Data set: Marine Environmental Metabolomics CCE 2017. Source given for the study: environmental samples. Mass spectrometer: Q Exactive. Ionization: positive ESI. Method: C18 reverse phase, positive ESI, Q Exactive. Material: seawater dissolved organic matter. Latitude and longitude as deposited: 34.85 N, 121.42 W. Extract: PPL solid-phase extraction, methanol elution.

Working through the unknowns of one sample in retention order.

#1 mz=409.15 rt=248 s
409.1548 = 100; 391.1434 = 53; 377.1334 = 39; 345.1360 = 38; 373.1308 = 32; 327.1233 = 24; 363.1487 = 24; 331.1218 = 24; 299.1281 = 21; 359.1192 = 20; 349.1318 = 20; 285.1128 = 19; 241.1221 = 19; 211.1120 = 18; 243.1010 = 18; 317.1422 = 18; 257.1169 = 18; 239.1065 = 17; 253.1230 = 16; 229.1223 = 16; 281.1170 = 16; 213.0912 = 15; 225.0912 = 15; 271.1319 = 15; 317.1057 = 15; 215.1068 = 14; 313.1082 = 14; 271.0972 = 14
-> Unknown.

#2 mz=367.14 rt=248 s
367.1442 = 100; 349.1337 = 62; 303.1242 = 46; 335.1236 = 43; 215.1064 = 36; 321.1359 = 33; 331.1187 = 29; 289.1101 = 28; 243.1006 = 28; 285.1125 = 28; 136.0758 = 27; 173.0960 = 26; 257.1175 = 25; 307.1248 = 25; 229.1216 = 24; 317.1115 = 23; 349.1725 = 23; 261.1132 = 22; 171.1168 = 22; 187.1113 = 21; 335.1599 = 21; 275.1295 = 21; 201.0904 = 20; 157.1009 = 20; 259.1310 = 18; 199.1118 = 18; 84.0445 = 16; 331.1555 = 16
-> By mass alone: 171.1168 C13H15+, 136.0758 C8H10NO+, 84.0445 C4H6NO+.

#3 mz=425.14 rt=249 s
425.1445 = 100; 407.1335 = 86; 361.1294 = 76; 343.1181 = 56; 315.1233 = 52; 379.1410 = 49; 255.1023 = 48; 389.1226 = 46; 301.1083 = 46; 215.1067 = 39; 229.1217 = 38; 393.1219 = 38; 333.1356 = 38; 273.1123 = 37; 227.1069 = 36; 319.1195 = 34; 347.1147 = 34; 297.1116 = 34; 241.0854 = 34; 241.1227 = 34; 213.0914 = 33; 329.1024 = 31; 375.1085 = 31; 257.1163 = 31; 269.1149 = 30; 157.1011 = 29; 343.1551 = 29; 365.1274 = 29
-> Reads as calcium adduct ion (CaC15H31NO8S+).

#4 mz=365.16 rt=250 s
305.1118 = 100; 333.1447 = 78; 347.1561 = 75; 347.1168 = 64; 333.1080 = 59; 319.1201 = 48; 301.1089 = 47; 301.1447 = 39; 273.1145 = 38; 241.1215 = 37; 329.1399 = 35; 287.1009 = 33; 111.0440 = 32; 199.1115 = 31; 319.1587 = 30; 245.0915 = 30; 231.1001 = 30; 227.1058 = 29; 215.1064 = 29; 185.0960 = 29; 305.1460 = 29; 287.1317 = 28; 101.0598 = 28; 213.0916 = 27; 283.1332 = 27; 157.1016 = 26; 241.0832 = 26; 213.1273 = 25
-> By mass alone: 111.0440 C6H7O2+, 101.0598 C5H9O2+.

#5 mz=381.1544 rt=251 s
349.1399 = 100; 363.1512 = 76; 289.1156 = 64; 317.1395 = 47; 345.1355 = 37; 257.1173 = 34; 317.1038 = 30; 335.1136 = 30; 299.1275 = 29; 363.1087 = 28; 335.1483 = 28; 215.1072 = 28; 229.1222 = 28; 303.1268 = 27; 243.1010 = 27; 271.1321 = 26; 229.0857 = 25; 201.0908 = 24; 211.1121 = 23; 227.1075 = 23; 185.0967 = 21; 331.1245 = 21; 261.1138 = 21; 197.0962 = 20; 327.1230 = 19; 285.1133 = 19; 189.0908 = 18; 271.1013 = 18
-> No annotation.

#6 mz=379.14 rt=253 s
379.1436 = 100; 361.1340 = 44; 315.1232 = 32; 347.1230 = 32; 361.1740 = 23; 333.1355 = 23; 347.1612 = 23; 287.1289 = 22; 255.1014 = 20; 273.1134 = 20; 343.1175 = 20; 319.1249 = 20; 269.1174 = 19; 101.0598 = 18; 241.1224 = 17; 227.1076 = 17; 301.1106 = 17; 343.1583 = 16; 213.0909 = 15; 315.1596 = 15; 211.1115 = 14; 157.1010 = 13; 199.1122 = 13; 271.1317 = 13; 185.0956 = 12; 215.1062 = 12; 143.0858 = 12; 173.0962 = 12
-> By mass alone: 143.0858 C11H11+, 101.0598 C5H9O2+.

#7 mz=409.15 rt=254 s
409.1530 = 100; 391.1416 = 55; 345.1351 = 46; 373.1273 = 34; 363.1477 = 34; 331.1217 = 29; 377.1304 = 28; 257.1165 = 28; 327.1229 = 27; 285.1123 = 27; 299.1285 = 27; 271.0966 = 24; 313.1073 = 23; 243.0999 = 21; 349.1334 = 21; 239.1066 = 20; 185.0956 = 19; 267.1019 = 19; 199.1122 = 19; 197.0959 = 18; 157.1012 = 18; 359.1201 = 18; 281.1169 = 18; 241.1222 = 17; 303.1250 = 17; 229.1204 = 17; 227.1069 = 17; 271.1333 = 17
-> No annotation.

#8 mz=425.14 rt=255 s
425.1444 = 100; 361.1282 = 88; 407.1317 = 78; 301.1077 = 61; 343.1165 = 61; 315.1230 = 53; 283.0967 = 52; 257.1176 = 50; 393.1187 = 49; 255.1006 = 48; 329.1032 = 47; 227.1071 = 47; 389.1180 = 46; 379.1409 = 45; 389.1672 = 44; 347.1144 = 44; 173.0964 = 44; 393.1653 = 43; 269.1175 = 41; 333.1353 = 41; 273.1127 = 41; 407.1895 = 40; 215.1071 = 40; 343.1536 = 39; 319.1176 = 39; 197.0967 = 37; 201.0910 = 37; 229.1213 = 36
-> Reads as calcium adduct ion (CaC15H31NO8S+). A better scan would help confirm this.

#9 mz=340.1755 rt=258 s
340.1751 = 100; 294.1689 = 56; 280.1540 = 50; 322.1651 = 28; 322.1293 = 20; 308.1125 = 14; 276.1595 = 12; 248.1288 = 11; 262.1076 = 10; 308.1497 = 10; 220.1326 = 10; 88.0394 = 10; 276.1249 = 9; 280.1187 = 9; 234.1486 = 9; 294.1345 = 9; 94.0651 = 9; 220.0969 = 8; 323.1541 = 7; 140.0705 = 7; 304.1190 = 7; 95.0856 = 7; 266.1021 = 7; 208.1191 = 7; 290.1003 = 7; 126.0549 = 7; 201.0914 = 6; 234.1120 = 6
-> By mass alone: 140.0705 C7H10NO2+, 126.0549 C6H8NO2+, 95.0856 C7H11+, 94.0651 C6H8N+, 88.0394 C3H6NO2+.

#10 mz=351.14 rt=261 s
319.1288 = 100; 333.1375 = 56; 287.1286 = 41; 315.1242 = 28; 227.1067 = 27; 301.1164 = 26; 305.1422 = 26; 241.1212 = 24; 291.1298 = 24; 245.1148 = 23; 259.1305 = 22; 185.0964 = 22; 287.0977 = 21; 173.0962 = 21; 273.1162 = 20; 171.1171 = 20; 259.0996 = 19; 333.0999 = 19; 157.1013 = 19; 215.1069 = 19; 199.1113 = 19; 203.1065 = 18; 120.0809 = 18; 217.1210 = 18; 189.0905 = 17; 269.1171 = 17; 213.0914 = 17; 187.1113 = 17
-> Reads as calcium adduct ion (CaC18H28O2Cl+).

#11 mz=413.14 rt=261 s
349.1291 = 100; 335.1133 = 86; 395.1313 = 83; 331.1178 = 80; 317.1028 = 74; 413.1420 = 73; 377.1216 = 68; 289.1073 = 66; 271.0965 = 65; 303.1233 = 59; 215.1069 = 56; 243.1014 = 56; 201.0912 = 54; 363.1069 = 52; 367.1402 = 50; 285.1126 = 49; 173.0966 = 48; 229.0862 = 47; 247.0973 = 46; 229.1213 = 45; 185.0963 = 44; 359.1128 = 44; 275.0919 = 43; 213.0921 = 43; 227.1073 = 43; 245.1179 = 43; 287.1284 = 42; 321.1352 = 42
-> Reads as calcium adduct ion (CaC14H31NO8S+).

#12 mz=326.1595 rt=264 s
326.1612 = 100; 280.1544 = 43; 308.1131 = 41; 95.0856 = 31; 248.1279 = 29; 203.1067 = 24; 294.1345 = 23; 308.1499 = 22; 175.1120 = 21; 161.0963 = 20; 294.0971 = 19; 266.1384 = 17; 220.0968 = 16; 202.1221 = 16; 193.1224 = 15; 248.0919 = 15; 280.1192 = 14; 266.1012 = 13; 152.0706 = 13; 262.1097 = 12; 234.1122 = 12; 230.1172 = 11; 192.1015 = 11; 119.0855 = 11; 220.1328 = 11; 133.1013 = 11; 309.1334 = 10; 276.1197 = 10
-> By mass alone: 152.0706 C8H10NO2+, 133.1013 C10H13+, 119.0855 C9H11+, 95.0856 C7H11+.

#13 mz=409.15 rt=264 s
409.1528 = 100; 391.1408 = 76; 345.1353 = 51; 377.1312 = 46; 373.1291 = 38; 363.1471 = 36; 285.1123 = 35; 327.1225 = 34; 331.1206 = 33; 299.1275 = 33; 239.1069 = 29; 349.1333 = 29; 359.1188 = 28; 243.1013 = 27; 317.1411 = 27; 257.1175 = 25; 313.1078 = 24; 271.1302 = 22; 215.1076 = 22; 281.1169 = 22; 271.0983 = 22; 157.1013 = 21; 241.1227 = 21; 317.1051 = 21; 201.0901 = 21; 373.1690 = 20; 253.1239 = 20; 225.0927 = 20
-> Not annotated.

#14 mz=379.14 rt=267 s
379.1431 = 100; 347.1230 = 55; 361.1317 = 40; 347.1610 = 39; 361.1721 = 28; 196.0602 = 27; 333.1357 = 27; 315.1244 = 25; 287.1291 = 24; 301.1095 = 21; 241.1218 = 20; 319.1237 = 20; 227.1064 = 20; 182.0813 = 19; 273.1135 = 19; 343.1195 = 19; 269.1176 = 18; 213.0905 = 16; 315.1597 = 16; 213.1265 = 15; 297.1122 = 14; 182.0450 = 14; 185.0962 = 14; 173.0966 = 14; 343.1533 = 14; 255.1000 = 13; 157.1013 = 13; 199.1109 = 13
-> No confident match or formula.

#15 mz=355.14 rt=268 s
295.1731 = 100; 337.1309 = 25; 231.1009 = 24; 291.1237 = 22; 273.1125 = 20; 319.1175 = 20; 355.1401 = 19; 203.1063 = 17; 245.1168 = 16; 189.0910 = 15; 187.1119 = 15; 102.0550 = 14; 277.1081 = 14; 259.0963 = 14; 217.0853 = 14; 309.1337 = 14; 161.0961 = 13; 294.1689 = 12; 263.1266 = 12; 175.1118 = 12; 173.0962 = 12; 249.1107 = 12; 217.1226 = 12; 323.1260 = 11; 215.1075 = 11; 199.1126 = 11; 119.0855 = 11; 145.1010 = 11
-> By mass alone: 119.0855 C9H11+, 102.0550 C4H8NO2+.

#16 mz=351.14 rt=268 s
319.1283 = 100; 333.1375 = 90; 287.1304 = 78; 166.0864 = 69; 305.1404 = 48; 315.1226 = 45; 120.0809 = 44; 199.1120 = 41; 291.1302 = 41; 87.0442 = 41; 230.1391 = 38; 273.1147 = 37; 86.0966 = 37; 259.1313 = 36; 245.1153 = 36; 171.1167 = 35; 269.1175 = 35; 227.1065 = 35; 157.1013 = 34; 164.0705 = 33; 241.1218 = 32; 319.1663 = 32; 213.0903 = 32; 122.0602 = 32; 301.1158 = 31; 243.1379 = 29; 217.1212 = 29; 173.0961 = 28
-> By mass alone: 171.1167 C13H15+, 122.0602 C7H8NO+, 120.0809 C8H10N+, 87.0442 C4H7O2+, 86.0966 C5H12N+.

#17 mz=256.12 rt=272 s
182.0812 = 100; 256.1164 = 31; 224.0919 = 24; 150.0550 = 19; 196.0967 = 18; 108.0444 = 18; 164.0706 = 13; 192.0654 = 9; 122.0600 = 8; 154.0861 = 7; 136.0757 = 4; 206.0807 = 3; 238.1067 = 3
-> By mass alone: 122.0600 C7H8NO+, 108.0444 C6H6NO+.

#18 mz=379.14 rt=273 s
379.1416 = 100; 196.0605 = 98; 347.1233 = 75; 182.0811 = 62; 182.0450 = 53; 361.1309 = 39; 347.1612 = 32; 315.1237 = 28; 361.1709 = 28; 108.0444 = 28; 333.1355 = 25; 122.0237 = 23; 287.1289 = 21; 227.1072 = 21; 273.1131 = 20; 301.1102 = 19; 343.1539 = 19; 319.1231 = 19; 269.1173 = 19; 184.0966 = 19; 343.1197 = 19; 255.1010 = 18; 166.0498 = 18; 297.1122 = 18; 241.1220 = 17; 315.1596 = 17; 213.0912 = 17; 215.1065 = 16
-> By mass alone: 108.0444 C6H6NO+.

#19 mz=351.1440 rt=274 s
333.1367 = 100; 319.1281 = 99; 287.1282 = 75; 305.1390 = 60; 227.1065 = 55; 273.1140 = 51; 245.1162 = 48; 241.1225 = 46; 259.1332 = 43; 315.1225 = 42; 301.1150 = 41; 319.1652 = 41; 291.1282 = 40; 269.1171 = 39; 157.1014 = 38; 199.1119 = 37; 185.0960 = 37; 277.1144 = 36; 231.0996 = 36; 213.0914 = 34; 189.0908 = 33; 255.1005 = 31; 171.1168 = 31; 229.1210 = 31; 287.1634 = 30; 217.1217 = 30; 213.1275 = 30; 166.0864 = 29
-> By mass alone: 171.1168 C13H15+.
